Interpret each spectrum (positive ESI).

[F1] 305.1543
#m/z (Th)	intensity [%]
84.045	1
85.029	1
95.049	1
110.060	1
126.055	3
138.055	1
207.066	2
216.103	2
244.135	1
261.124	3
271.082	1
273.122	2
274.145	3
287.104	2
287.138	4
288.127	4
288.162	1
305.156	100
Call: Small ions: 85.029 C4H5O2+, 84.045 C4H6NO+. Often a marker: 84.045 (glutamate or glutamine fragment); isomers are possible. It comes off at 129 s.

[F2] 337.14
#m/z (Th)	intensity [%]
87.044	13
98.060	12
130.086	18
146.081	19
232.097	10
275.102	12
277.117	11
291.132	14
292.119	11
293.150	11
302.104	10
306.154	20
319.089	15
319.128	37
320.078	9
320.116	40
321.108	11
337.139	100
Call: Small ions: 146.081 C6H12NO3+, 87.044 C4H7O2+. It comes off at 129 s.

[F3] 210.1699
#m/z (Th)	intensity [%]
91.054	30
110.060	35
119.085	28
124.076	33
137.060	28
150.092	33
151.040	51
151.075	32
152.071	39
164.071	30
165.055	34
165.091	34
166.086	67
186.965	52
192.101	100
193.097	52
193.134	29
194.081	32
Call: Unassigned. It comes off at 129 s.

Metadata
Source given for the study: environmental samples
MS platform: Q Exactive
Preparation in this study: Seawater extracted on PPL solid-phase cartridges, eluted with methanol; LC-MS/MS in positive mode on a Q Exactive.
Method: positive mode
Material: seawater dissolved organic matter
Extract: PPL solid-phase extraction
Data set: Marine DOM Hawaii K-Bay Survey
